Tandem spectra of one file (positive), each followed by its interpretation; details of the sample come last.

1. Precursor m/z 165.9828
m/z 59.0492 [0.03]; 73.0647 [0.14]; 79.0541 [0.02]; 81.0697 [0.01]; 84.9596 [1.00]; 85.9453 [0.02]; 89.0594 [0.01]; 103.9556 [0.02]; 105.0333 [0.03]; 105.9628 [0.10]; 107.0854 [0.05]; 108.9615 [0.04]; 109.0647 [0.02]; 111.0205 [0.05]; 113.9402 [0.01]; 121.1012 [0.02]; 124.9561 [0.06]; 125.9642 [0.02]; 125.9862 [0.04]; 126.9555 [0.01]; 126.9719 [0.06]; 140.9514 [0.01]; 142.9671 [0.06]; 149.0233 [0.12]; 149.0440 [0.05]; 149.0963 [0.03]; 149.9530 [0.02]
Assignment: Reads as inorganic or metal-containing ion. (p = 0.80). RT = 7.7 min

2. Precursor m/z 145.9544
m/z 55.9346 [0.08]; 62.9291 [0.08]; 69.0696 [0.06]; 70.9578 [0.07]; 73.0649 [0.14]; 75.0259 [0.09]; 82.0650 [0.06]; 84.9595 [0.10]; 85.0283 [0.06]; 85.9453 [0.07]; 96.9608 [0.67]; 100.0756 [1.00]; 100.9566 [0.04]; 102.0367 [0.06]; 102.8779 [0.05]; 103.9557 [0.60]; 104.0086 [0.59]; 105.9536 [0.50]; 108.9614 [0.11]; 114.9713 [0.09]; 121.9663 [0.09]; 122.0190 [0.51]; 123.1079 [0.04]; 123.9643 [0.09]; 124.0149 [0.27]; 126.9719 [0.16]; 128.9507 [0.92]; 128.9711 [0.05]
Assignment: Reads as inorganic or metal-containing ion. (p = 0.80). RT = 7.7 min

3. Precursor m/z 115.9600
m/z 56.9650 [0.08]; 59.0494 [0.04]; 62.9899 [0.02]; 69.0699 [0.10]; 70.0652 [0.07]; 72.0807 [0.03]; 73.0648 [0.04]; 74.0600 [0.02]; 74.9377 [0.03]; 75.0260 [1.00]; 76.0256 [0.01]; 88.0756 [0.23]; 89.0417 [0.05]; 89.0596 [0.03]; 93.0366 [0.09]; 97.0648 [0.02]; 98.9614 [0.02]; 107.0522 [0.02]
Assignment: No formula scored well. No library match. RT = 7.6 min

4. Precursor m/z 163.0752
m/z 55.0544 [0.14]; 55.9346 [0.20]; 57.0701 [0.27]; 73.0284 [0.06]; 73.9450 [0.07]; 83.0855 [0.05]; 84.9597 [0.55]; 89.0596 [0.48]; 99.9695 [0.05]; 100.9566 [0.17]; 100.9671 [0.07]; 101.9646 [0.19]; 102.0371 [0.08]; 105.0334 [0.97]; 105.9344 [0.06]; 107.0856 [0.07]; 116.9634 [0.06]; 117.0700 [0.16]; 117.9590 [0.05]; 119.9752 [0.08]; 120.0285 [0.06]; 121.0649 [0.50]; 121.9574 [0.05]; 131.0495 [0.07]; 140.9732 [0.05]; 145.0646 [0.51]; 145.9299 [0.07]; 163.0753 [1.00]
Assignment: Likely formula C10H10O2 ([M+H]+, ion C10H11O2+). (p = 0.79). RT = 7.7 min.
Fragment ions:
163.0753: C10H11O2+ (precursor)
145.0646: C10H9O+
131.0495: C9H7O+
121.0649: C8H9O+
117.0700: C9H9+
107.0856: C8H11+
105.0334: C7H5O+
73.0284: C3H5O2+
55.0544: C4H7+
Ranked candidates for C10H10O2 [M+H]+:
Benzoylacetone, CC(=O)CC(=O)c1ccccc1 17%
something else 83%

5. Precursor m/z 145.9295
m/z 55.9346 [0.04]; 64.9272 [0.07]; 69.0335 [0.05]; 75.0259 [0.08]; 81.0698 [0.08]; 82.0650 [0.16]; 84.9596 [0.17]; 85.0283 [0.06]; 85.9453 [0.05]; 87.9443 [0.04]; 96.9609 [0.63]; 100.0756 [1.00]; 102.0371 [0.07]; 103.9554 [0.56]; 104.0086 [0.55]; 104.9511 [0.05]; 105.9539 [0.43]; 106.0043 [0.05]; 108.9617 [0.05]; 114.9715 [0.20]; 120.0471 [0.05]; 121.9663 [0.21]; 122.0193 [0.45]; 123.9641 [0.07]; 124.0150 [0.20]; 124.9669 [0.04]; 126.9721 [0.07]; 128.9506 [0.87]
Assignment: Probably not a sample metabolite as such: iron adduct ion, FeC2H2O4+. (p = 0.97). RT = 7.7 min

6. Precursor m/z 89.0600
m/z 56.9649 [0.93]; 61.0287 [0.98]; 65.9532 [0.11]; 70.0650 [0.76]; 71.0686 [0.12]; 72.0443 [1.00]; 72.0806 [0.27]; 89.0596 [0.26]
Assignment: Precursor loses C2H4 to 61.0287. Fragments with one fitting formula: 61.0287 C2H5O2+. No formula scored well. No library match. RT = 7.7 min

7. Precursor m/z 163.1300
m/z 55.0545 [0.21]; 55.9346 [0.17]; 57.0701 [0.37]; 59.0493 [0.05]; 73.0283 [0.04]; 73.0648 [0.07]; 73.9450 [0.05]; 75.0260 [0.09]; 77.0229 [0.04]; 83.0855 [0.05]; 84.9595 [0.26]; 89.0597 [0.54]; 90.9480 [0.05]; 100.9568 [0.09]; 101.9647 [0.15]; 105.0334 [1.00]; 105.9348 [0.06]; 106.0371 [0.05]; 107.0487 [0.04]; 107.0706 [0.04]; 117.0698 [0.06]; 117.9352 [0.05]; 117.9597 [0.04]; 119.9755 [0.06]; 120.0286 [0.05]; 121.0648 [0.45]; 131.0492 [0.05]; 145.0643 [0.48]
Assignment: Fragments with one fitting formula: 89.0597 C4H9O2+. No formula scored well. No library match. RT = 7.6 min

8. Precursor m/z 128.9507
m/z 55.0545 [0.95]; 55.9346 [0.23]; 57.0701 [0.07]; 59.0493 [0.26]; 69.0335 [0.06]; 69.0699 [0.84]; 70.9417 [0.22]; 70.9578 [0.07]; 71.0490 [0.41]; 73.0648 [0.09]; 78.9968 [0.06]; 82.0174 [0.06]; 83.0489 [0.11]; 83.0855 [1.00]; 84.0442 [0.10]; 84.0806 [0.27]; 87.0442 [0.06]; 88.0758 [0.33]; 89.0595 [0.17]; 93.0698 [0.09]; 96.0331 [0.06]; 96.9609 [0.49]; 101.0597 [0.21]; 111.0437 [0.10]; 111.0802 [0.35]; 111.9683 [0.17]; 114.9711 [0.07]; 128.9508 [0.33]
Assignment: No formula scored well. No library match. RT = 7.7 min

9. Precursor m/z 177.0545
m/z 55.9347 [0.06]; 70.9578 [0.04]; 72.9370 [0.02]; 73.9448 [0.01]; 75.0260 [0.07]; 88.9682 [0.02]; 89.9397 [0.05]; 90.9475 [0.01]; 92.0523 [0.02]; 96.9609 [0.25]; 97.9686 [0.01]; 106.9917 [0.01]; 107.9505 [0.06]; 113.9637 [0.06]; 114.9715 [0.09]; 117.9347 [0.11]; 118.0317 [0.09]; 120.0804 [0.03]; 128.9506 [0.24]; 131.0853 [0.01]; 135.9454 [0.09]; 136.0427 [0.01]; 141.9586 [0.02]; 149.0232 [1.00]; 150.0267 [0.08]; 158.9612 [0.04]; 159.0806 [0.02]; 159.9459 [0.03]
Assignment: Tentatively Monoethyl phthalate, CCOC(=O)c1ccccc1C(=O)O (C10H10O4, [M+H-H2O]+). (p = 0.52). RT = 7.7 min.
Fragment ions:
149.0232: C8H5O3+
Ranked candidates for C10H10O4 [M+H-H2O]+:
Monoethyl phthalate, CCOC(=O)c1ccccc1C(=O)O 52%
something else 48%

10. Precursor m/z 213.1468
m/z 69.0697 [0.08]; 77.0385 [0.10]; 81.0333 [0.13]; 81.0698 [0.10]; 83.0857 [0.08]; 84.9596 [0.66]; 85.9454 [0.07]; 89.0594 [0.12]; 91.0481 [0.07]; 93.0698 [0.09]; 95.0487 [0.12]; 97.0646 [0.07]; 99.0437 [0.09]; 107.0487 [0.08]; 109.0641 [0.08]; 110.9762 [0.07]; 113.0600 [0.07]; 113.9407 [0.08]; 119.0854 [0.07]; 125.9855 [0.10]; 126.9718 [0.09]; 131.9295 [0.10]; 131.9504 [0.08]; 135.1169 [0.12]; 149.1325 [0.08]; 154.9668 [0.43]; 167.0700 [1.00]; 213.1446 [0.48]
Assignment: The ion is C10H22NaO3+. Another ion of the same compound would help confirm this. Some main peaks are unassigned, so the spectrum may be mixed. RT = 7.7 min

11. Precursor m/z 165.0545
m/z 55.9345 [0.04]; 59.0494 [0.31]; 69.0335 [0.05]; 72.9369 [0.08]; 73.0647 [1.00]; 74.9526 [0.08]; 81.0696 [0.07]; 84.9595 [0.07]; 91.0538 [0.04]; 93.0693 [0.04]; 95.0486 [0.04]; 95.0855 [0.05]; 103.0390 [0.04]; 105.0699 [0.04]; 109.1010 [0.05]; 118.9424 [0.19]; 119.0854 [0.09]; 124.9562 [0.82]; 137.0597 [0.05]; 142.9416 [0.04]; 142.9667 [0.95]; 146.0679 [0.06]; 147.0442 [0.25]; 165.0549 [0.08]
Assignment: Precursor loses H2O to 147.0442. Fragments with one fitting formula: 59.0494 C3H7O+. No formula scored well. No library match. RT = 7.7 min

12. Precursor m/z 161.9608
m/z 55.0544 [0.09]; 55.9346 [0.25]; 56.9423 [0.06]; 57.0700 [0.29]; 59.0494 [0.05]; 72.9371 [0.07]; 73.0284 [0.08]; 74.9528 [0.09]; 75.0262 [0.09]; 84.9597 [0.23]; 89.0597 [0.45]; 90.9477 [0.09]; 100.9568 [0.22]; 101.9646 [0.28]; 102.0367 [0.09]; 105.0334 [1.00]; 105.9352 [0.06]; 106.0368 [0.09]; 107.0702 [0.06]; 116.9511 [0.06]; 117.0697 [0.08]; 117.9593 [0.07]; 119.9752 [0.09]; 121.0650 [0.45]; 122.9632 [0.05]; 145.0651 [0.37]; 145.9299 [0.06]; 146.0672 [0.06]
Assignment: No formula scored well. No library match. RT = 7.7 min

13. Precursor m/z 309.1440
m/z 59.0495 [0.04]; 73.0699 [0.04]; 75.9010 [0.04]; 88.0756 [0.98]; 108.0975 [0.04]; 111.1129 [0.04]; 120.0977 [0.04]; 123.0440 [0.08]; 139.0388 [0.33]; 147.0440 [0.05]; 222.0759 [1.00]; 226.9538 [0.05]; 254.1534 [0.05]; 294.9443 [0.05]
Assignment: Ion formula probably C15H21N2O5+. (p = 0.71). RT = 7.6 min.
Fragment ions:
222.0759: C11H12NO4+
147.0440: C9H7O2+
139.0388: C7H7O3+
123.0440: C7H7O2+
88.0756: C4H10NO+

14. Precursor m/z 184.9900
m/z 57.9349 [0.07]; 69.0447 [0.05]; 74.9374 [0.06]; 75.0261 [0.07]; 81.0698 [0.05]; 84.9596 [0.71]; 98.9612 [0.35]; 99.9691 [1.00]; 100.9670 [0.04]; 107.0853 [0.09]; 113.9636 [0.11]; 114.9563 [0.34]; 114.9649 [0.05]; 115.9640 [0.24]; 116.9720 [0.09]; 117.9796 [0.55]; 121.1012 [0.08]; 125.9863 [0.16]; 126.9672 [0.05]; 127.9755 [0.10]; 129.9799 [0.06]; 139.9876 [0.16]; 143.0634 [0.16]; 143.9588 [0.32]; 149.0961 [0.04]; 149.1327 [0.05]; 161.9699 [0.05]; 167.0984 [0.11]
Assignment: Reads as inorganic or metal-containing ion. (p = 0.80). RT = 7.6 min

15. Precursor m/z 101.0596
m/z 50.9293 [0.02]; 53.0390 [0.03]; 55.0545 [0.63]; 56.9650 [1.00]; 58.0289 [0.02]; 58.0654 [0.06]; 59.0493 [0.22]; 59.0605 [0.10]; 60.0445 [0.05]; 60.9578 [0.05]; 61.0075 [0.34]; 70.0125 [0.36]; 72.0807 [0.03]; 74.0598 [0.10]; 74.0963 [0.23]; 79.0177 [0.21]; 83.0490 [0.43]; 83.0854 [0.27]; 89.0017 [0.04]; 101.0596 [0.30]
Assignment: Likely formula C5H8O2 ([M+H]+, ion C5H9O2+). RT = 7.7 min

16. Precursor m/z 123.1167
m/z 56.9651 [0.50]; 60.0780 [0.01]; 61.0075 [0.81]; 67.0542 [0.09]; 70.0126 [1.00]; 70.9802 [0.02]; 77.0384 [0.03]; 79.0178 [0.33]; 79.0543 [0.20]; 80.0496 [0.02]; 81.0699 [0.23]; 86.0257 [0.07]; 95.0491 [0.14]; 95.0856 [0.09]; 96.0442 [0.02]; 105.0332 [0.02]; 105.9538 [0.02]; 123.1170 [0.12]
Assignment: Ion formula probably C9H15+. This spectrum alone may not be enough to confirm it. Some main peaks are unassigned, so the spectrum may be mixed. RT = 7.6 min

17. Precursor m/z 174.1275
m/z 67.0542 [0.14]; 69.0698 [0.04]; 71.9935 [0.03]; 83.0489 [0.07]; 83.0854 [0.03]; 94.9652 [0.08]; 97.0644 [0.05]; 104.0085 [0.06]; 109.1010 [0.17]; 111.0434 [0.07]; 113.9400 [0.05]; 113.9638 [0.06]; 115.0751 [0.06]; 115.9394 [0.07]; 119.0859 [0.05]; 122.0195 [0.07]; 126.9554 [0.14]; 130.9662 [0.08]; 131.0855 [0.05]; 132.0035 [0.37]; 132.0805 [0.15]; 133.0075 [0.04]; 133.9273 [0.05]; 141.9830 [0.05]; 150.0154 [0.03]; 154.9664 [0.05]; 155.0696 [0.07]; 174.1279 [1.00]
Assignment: Precursor loses C3H6 to 132.0805. Fragments with one fitting formula: 69.0698 C5H9+. No formula scored well. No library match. RT = 7.8 min

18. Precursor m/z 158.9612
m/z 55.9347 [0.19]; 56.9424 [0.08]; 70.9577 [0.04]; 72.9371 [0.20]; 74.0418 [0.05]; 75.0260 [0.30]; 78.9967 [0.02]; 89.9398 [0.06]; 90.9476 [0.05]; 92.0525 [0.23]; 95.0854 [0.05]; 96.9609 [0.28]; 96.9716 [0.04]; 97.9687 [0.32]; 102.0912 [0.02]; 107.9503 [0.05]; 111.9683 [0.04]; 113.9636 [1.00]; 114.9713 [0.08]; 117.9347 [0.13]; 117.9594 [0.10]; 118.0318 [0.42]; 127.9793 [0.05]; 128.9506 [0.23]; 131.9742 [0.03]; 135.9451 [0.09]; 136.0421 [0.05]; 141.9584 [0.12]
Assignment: Reads as inorganic or metal-containing ion. (p = 0.80). RT = 7.7 min

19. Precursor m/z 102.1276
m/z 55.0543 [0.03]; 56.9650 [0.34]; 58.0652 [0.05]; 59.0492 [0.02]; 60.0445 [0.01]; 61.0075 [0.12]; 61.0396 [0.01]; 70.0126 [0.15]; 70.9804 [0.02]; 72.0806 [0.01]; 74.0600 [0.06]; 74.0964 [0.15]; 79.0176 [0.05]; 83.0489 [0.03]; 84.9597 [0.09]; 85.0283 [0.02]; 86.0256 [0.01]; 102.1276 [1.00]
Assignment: The ion is C6H16N+. RT = 7.6 min

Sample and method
Organisms in the study include: Bacteria, Fungi
Mass spectrometer: Q Exactive Plus
Material: surface swab extract (ethanol) of wetted wood coupon
Method: reverse phase LC-MS/MS, Q Exactive Plus
Extract: ethanol swab extract
Title: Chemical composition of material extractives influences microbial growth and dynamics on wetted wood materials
Tags: metabolomics, built environment, wood
Repository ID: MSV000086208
